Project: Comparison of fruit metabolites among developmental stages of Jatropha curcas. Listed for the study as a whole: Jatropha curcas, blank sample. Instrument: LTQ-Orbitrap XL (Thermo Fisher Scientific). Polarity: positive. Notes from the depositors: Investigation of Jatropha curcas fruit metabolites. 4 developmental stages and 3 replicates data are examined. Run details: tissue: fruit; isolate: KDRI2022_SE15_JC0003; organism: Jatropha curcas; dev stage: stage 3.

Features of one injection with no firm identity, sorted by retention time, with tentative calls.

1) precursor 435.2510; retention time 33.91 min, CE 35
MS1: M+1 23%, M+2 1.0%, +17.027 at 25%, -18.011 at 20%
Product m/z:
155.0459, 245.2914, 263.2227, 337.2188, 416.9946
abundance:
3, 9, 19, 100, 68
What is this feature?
Tentative composition C21H40O7P+. A better scan would help confirm this.

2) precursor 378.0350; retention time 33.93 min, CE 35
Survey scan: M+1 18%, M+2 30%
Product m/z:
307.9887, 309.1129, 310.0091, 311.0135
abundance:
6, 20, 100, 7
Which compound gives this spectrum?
Reads as inorganic or metal-containing ion. A better scan would help confirm this. (p = 0.78)

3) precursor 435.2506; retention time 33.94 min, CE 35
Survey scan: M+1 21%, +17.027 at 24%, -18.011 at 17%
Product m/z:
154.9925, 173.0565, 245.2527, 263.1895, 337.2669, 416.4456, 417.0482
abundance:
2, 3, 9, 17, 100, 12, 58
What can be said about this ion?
Tentative composition C21H40O7P+. A better scan would help confirm this. Much of the strong signal is not assigned to this ion.

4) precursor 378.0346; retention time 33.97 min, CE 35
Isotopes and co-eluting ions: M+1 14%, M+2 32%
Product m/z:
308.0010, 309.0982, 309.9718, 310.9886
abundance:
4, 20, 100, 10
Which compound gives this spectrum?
Reads as inorganic or metal-containing ion. (p = 0.80)

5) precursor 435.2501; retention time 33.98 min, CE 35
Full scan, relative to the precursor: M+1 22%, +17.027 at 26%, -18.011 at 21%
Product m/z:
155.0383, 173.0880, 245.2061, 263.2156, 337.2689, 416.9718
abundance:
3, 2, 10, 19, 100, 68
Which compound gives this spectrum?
Tentative composition C21H40O7P+. A better scan would help confirm this. Much of the strong signal is not assigned to this ion.

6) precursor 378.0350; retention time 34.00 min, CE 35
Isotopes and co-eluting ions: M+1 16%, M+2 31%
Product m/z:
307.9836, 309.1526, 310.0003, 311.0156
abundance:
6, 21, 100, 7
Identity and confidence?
Reads as inorganic or metal-containing ion. A better scan would help confirm this. (p = 0.78)

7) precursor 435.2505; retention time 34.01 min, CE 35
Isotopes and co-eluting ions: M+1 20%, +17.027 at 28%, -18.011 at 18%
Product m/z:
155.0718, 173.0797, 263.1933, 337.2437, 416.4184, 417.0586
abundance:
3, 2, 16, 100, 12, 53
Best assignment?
Tentative composition C21H40O7P+. A better scan would help confirm this. Much of the strong signal is not assigned to this ion.

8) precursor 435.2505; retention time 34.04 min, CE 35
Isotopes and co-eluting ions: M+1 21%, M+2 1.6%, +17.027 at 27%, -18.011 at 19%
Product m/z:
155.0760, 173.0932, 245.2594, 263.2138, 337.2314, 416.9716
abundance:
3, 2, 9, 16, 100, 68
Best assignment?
Likely the lipid LPA 18:2 (C21H39O7P, [M+H]+). A better scan would help confirm this. (p = 0.71)

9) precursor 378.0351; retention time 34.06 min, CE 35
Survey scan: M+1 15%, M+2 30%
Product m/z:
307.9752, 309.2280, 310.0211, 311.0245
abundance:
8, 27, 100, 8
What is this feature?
Reads as inorganic or metal-containing ion. A better scan would help confirm this. (p = 0.78)

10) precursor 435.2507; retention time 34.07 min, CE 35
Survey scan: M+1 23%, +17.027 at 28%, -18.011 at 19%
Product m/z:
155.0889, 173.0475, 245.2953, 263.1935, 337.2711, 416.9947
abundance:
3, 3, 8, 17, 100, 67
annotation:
-, -, -, -, C21H37O3+ loss of H3PO4, -
Which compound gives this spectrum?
Likely the lipid LPA 18:2 (C21H39O7P, [M+H]+). A better scan would help confirm this. (p = 0.71)

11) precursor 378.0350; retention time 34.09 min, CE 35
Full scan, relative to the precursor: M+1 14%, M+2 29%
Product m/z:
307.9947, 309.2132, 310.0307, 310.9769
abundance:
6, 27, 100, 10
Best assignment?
Reads as inorganic or metal-containing ion. A better scan would help confirm this. (p = 0.78)

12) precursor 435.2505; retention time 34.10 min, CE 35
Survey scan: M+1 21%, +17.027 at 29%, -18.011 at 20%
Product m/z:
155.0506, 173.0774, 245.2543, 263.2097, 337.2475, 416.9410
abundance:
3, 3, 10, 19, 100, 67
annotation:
-, -, -, -, C17H38O4P+ loss of C4H2O3, -
What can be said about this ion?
Likely the lipid LPA 18:2 (C21H39O7P, [M+H]+). A better scan would help confirm this. (p = 0.71)

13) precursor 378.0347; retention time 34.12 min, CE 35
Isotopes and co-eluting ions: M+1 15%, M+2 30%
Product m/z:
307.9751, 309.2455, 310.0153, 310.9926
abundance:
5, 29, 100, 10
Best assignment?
Reads as inorganic or metal-containing ion. A better scan would help confirm this. (p = 0.78)

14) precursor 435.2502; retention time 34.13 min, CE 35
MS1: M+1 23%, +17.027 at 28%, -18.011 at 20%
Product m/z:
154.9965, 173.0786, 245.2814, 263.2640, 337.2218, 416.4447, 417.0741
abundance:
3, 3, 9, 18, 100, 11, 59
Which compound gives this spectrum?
Tentative composition C21H40O7P+. A better scan would help confirm this.

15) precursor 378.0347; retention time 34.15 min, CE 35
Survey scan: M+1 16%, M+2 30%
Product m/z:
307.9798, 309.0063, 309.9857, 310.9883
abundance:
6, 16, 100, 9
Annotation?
Reads as inorganic or metal-containing ion. A better scan would help confirm this. (p = 0.78)

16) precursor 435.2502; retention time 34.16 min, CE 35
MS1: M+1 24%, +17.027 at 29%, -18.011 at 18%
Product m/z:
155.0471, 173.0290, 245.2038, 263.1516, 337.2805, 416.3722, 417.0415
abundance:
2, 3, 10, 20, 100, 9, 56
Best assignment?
Tentative composition C21H40O7P+. Much of the strong signal is not assigned to this ion.

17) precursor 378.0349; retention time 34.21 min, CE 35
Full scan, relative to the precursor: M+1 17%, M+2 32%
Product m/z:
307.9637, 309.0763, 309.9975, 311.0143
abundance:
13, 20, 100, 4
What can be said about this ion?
Reads as inorganic or metal-containing ion. A better scan would help confirm this. (p = 0.78)

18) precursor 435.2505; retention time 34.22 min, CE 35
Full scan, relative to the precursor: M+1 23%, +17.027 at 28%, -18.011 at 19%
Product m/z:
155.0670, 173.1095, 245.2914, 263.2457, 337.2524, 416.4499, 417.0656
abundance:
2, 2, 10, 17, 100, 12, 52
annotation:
-, -, -, -, C17H38O4P+ loss of C4H2O3, -, -
Annotation?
Likely the lipid LPA 18:2 (C21H39O7P, [M+H]+). A better scan would help confirm this. (p = 0.71)

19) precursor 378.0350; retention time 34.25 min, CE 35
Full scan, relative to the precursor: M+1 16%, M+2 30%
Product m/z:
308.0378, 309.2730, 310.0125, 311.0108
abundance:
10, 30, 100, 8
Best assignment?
Reads as inorganic or metal-containing ion. A better scan would help confirm this. (p = 0.78)

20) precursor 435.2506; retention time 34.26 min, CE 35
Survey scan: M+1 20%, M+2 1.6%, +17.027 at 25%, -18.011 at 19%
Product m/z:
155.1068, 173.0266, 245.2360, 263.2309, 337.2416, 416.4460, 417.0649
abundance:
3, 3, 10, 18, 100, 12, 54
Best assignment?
Tentative composition C21H40O7P+. A better scan would help confirm this. Much of the strong signal is not assigned to this ion.

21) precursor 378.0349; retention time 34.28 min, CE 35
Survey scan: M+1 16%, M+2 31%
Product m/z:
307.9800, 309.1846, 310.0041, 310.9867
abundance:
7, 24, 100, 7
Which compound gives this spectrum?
Reads as inorganic or metal-containing ion. A better scan would help confirm this. (p = 0.78)

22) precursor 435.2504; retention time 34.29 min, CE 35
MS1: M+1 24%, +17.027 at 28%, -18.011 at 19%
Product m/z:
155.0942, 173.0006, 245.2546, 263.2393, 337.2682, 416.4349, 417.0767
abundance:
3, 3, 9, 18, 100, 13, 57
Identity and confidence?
Tentative composition C21H40O7P+. Much of the strong signal is not assigned to this ion.

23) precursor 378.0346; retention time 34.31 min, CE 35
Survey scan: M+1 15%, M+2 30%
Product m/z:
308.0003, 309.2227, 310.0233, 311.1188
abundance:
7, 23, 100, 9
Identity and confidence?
Reads as inorganic or metal-containing ion. A better scan would help confirm this. (p = 0.78)

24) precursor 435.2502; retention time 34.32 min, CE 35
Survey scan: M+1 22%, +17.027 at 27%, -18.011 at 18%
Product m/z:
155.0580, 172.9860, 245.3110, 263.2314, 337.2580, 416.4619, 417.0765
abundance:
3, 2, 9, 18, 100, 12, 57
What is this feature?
Tentative composition C21H40O7P+. A better scan would help confirm this.

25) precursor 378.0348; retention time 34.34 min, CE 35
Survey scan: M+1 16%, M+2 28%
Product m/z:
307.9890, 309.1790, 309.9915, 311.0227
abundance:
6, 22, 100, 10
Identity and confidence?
Reads as inorganic or metal-containing ion. A better scan would help confirm this. (p = 0.78)

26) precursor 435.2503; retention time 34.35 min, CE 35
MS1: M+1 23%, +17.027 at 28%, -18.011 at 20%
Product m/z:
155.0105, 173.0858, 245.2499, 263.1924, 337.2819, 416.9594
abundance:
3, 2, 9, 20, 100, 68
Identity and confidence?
Tentative composition C21H40O7P+. A better scan would help confirm this. Much of the strong signal is not assigned to this ion.

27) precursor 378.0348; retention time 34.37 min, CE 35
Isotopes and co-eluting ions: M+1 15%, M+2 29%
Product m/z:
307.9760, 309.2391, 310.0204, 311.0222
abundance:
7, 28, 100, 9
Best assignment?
Reads as inorganic or metal-containing ion. A better scan would help confirm this. (p = 0.78)

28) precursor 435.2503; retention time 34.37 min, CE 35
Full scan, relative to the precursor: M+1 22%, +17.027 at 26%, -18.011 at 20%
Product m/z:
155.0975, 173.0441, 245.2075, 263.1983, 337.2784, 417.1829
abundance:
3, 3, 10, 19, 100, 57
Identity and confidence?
Tentative composition C21H40O7P+. A better scan would help confirm this. Much of the strong signal is not assigned to this ion.

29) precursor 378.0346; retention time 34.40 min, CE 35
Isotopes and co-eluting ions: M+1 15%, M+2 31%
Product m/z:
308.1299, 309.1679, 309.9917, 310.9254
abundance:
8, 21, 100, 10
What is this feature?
Reads as inorganic or metal-containing ion. A better scan would help confirm this. (p = 0.78)
